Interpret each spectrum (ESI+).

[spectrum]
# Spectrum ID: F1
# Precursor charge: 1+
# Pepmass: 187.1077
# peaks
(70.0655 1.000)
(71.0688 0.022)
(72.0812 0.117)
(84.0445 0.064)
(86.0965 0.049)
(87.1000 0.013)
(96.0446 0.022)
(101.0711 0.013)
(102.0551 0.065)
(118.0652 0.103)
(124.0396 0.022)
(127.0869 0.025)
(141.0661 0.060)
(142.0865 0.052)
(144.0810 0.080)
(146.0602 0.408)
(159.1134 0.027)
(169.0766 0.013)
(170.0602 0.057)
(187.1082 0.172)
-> Tentatively H-pro-ala-oh, CC(NC(=O)C1CCCN1)C(=O)O or a related isomer (C8H14N2O3, [M+H]+). Class: Carboxylic acids and derivatives. Retention 1.2 min.
Peak assignments: 187.1082 C8H15N2O3+ (precursor) | 142.0865 C7H12NO2+ (CH3NO lost) | 141.0661 C6H9N2O2+ (C2H6O lost) | 102.0551 C4H8NO2+ (C4H7NO lost) | 86.0965 C5H12N+ (C3H3NO3 lost) | 84.0445 C4H6NO+ (C4H9NO2 lost) | 72.0812 C4H10N+ (C4H5NO3 lost) | 70.0655 C4H8N+ (C4H7NO3 lost)
Candidates for C8H14N2O3 [M+H]+, with the chance of each: 62% H-pro-ala-oh, CC(NC(=O)C1CCCN1)C(=O)O | 38% not listed

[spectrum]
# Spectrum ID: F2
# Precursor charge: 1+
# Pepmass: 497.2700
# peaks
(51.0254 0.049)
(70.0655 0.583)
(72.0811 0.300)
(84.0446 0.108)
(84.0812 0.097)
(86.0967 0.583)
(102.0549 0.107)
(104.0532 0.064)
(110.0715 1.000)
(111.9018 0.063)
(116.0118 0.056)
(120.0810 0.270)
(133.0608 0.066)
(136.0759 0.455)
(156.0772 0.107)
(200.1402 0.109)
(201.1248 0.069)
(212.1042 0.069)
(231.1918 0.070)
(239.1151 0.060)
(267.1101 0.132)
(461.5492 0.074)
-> Low-mass fragments fit 156.0772 C6H10N3O2+, 136.0759 C8H10NO+, 120.0810 C8H10N+, 110.0715 C5H8N3+, 102.0549 C4H8NO2+, 86.0967 C5H12N+, 84.0812 C5H10N+, 84.0446 C4H6NO+, 72.0811 C4H10N+, 70.0655 C4H8N+. Often a marker: 136.0759 (tyrosine immonium), 120.0810 (phenylalanine immonium), 110.0715 (histidine immonium); isomers are possible. Formula: undetermined. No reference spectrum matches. Retention 1.2 min.

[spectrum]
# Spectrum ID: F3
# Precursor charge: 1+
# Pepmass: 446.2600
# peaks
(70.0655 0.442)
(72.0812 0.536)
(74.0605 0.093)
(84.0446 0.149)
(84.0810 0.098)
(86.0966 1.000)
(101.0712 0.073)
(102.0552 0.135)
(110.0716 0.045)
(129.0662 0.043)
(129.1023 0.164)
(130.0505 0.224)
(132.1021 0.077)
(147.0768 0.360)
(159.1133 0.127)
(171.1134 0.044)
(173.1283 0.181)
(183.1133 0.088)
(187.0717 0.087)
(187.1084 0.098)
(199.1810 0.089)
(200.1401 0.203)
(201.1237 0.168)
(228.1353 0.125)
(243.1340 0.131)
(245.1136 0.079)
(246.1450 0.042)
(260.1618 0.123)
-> C19H36N5O7+; most likely C19H35N5O7 as [M+H]+. No structure assigned. This scan alone may not settle the call. Retention 1.2 min.
Peak assignments: 260.1618 C11H22N3O4+ (C8H14N2O3 lost) | 246.1450 C10H20N3O4+ | 245.1136 C10H17N2O5+ | 243.1340 C11H19N2O4+ | 228.1353 C10H18N3O3+ | 201.1237 C9H17N2O3+ | 200.1401 C9H18N3O2+ | 199.1810 C11H23N2O+ | 187.1084 C8H15N2O3+ | 187.0717 C7H11N2O4+ | 183.1133 C9H15N2O2+ | 173.1283 C8H17N2O2+ | 171.1134 C8H15N2O2+ | 159.1133 C7H15N2O2+ | 147.0768 C5H11N2O3+ | 132.1021 C6H14NO2+ | 130.0505 C5H8NO3+ | 129.0662 C5H9N2O2+ | 110.0716 C5H8N3+ | 102.0552 C4H8NO2+ | 101.0712 C4H9N2O+ | 86.0966 C5H12N+ | 84.0810 C5H10N+ | 84.0446 C4H6NO+ | 74.0605 C3H8NO+ | 72.0812 C4H10N+ | 70.0655 C4H8N+
Candidates for C19H35N5O7 [M+H]+, with the chance of each: 8% CC(C)CC(NC(=O)C(CO)NC(=O)C(CCC(N)=O)NC(=O)C(N)C(C)C)C(=O)O (in silico) | 4% CCC(C)C(NC(=O)C(CO)NC(=O)C(CCC(N)=O)NC(=O)C(N)C(C)C)C(=O)O (in silico) | 88% not listed

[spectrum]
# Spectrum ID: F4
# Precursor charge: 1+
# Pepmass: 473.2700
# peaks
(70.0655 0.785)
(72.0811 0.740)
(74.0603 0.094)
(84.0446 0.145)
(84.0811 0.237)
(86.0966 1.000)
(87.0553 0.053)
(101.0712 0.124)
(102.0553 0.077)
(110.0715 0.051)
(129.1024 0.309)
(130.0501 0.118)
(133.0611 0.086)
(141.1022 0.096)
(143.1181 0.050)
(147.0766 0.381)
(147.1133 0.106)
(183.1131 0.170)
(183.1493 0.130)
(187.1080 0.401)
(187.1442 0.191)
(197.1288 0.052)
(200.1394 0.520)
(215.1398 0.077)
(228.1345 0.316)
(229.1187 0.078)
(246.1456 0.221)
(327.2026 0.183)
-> Best ion formula, uncertain: C20H37N6O7+. This scan alone may not settle the call. Retention 1.2 min.
Peak assignments: 327.2026 C15H27N4O4+ (C5H10N2O3 lost) | 246.1456 C10H20N3O4+ | 229.1187 C10H17N2O4+ | 228.1345 C10H18N3O3+ | 215.1398 C10H19N2O3+ | 200.1394 C9H18N3O2+ | 197.1288 C10H17N2O2+ | 187.1442 C9H19N2O2+ | 187.1080 C8H15N2O3+ | 183.1493 C10H19N2O+ | 183.1131 C9H15N2O2+ | 147.1133 C6H15N2O2+ | 147.0766 C5H11N2O3+ | 143.1181 C7H15N2O+ | 141.1022 C7H13N2O+ | 133.0611 C4H9N2O3+ | 130.0501 C5H8NO3+ | 110.0715 C5H8N3+ | 102.0553 C4H8NO2+ | 101.0712 C4H9N2O+ | 87.0553 C3H7N2O+ | 86.0966 C5H12N+ | 84.0811 C5H10N+ | 84.0446 C4H6NO+ | 74.0603 C3H8NO+ | 72.0811 C4H10N+ | 70.0655 C4H8N+

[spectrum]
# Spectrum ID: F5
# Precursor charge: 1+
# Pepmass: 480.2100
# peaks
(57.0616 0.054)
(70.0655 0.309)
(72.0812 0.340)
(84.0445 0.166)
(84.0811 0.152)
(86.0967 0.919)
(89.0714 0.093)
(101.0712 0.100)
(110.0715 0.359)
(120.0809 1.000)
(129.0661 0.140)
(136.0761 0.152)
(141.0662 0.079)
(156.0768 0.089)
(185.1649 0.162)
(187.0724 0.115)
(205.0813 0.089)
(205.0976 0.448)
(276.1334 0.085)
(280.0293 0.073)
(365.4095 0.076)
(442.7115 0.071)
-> Best ion formula, uncertain: C21H30N5O8+. Retention 1.2 min.
Peak assignments: 205.0976 C11H13N2O2+ | 187.0724 C7H11N2O4+ | 185.1649 C10H21N2O+ | 156.0768 C6H10N3O2+ | 141.0662 C6H9N2O2+ | 136.0761 C8H10NO+ | 129.0661 C5H9N2O2+ | 120.0809 C8H10N+ | 110.0715 C5H8N3+ | 101.0712 C4H9N2O+ | 89.0714 C3H9N2O+ | 86.0967 C5H12N+ | 84.0811 C5H10N+ | 84.0445 C4H6NO+ | 72.0812 C4H10N+ | 70.0655 C4H8N+

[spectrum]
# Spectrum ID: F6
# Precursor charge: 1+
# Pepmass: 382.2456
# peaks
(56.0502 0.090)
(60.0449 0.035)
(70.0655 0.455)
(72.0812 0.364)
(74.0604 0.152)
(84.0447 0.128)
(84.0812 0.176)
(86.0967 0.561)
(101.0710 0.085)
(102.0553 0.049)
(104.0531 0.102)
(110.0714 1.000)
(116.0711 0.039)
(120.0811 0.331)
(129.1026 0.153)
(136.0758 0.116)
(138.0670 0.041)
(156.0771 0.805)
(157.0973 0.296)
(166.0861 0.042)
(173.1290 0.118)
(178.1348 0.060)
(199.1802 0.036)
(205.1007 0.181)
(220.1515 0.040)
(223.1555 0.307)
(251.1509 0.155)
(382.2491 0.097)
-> Tentatively CCC(C)C(NC(=O)C(N)Cc1cnc[nH]1)C(=O)NC(CC(C)C)C(=O)O or a related isomer (C18H31N5O4, [M+H]+). Class: Polypeptides. Retention 1.1 min.
Peak assignments: 382.2491 C18H32N5O4+ (precursor) | 251.1509 C12H19N4O2+ (C6H13NO2 lost) | 223.1555 C11H19N4O+ (C7H13NO3 lost) | 178.1348 C10H16N3+ | 173.1290 C8H17N2O2+ | 166.0861 C9H12NO2+ | 157.0973 C7H13N2O2+ | 156.0771 C6H10N3O2+ | 138.0670 C6H8N3O+ | 136.0758 C8H10NO+ | 120.0811 C8H10N+ | 110.0714 C5H8N3+ | 102.0553 C4H8NO2+ | 101.0710 C4H9N2O+ | 86.0967 C5H12N+ | 84.0812 C5H10N+ | 84.0447 C4H6NO+ | 74.0604 C3H8NO+ | 72.0812 C4H10N+ | 70.0655 C4H8N+ | 56.0502 C3H6N+

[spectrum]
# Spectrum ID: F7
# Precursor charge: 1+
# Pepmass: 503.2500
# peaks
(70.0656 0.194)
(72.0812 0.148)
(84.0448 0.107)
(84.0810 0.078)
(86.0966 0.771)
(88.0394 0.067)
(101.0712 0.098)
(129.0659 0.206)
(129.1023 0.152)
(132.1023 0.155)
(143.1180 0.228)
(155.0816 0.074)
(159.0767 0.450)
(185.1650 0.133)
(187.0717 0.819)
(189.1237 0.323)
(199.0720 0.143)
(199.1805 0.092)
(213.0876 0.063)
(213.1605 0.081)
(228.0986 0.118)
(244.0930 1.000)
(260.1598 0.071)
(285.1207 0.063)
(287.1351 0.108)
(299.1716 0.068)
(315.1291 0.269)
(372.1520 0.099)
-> Low-mass fragments fit 159.0767 C6H11N2O3+, 155.0816 C7H11N2O2+, 143.1180 C7H15N2O+, 132.1023 C6H14NO2+, 129.0659 C5H9N2O2+, 101.0712 C4H9N2O+, 88.0394 C3H6NO2+, 86.0966 C5H12N+, 84.0810 C5H10N+, 84.0448 C4H6NO+, 72.0812 C4H10N+, 70.0656 C4H8N+. Often a marker: 86.0966 (leucine or isoleucine immonium), 70.0656 (proline immonium); isomers are possible. Candidate ion formulas, none certain: C25H35N4O7+ (91% of fragment height). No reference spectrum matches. Retention 1.2 min.

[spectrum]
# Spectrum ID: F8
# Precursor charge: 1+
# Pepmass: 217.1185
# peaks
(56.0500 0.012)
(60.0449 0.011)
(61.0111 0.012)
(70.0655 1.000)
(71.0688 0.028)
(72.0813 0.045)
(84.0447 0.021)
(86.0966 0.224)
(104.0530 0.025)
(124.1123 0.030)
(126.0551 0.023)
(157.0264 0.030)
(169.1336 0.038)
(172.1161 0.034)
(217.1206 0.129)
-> Likely prolylthreonine, CC(O)C(NC(=O)C1CCCN1)C(=O)O or a close isomer (C9H16N2O4, [M+H]+). Class: Carboxylic acids and derivatives. Retention 1.2 min.
Peak assignments: 217.1206 C9H17N2O4+ (precursor) | 86.0966 C5H12N+ (C4H5NO4 lost) | 72.0813 C4H10N+ (C5H7NO4 lost) | 70.0655 C4H8N+ (C5H9NO4 lost)
Candidates for C9H16N2O4 [M+H]+, with the chance of each: 73% prolylthreonine, CC(O)C(NC(=O)C1CCCN1)C(=O)O | 27% not listed

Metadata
Source: Mus musculus
MS platform: Q Exactive
Run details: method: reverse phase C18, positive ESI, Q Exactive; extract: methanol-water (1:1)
Study: ABX 3D Mouse Plates 1-16
Accession: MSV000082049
